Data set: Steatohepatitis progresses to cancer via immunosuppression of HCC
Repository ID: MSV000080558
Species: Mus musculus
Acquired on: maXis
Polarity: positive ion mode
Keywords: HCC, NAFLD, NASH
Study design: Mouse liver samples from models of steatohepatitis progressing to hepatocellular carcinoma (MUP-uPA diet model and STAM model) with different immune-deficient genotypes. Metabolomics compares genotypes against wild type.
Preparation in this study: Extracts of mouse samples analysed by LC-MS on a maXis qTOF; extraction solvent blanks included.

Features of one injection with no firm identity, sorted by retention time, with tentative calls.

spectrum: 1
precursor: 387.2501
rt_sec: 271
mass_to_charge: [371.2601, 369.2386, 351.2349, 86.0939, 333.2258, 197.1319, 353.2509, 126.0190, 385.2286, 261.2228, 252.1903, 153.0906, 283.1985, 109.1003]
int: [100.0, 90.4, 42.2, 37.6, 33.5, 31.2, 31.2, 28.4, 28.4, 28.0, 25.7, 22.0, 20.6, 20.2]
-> Mass differences fit H2O to 369.2386. By mass alone: 153.0906 C9H13O2+, 109.1003 C8H13+. No confident formula. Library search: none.

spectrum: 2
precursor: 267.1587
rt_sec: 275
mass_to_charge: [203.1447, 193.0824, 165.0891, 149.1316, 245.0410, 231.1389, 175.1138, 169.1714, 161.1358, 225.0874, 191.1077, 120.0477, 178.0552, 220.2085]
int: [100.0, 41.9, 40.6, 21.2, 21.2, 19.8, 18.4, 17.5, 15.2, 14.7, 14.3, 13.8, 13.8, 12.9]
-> Composition C15H23O4+; not identified further. A better scan would help confirm this. Some main peaks are unassigned, so the spectrum may be mixed.

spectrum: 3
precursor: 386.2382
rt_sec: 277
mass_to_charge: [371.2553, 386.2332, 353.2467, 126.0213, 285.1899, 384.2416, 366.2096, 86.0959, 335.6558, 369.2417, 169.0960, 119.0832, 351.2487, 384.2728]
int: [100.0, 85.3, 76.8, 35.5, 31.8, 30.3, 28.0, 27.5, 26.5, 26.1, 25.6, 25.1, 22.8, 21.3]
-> By mass alone: 86.0959 C5H12N+. Commonly read as 86.0959 (leucine or isoleucine immonium), though other structures fit. No confident formula. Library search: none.

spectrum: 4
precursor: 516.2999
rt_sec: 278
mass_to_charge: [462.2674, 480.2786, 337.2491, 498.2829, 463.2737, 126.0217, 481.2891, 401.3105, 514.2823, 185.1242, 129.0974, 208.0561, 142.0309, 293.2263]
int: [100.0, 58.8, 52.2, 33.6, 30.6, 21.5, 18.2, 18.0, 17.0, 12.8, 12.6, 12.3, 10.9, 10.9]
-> Mass differences fit 3 H2O to 462.2674. Likely formula C26H45NO7S ([M+H]+, ion C26H46NO7S+).

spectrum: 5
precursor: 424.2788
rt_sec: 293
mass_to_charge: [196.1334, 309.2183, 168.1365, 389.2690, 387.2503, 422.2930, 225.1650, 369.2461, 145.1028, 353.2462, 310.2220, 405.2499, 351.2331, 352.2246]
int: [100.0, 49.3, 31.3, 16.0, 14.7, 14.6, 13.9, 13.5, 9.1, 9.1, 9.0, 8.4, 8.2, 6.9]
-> No confident formula. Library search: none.

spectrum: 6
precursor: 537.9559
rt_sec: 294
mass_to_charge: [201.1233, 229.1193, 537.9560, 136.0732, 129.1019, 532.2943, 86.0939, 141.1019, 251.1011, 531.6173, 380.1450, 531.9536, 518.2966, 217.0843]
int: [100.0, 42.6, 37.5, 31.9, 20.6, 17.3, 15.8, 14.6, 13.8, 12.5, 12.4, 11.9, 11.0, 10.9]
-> By mass alone: 141.1019 C7H13N2O+, 129.1019 C6H13N2O+. No confident formula. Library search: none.

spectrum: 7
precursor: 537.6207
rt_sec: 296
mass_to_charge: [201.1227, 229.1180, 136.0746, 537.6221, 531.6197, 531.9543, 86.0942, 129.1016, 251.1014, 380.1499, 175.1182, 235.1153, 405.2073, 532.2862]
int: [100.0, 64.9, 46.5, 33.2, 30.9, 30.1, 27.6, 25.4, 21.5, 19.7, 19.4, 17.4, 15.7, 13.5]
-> By mass alone: 129.1016 C6H13N2O+. No confident formula. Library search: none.

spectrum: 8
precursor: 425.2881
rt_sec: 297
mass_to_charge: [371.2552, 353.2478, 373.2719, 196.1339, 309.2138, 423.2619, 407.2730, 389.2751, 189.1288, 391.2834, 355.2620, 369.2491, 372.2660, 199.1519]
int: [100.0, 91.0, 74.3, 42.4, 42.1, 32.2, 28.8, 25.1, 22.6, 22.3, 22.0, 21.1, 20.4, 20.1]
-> Mass differences fit 3 H2O to 371.2552. Composition C24H41O6+; not identified further. A better scan would help confirm this.

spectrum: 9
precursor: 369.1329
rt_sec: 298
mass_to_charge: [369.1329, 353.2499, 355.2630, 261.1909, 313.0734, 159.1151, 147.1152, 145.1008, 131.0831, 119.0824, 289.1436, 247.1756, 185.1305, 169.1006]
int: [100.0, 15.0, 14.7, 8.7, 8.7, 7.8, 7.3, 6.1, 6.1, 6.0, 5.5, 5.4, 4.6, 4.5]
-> By mass alone: 169.1006 C13H13+, 145.1008 C11H13+. No confident formula. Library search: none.

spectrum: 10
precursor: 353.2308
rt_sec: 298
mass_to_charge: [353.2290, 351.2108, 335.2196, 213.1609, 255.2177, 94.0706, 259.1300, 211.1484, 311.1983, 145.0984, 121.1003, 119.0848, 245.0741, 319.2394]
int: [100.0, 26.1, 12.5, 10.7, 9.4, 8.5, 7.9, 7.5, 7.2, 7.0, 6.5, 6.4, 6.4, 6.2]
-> Mass differences fit H2O to 335.2196. By mass alone: 121.1003 C9H13+, 119.0848 C9H11+. No confident formula. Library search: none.

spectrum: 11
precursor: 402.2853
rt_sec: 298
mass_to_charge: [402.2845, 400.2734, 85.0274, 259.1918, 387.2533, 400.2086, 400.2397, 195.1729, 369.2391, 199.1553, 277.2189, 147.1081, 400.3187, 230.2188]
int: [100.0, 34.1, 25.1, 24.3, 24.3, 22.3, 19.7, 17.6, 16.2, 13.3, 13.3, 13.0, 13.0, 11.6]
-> Ion formula probably C21H40NO6+. A better scan would help confirm this.

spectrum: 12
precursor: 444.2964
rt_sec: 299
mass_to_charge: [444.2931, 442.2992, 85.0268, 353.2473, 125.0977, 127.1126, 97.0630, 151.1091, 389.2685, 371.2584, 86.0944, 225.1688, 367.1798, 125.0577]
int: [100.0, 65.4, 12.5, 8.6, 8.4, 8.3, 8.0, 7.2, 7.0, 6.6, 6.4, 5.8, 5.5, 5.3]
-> No confident formula. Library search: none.

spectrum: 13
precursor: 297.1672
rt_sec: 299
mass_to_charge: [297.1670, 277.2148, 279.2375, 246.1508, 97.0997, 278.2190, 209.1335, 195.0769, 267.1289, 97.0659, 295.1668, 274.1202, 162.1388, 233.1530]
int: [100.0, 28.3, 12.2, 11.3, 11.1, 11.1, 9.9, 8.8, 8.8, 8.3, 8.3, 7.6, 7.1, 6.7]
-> Composition C14H26NaO5+; not identified further. Another ion of the same compound would help confirm this.

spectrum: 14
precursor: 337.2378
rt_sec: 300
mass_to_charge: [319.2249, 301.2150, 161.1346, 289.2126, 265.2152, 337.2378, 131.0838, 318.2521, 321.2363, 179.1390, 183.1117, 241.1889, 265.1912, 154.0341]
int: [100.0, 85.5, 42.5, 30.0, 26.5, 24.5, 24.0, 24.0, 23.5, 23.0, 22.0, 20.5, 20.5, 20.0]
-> Mass differences fit H2O to 319.2249, 2 H2O to 301.2150. Composition C20H33O4+; not identified further. Some main peaks are unassigned, so the spectrum may be mixed.

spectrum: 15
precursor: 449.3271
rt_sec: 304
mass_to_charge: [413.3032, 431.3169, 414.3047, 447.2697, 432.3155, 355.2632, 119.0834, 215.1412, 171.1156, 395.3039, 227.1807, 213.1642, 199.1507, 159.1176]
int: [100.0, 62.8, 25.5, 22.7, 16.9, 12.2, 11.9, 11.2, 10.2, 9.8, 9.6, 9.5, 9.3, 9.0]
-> Mass differences fit 2 H2O to 413.3032. Likely formula C27H44O5 ([M+H]+, ion C27H45O5+).
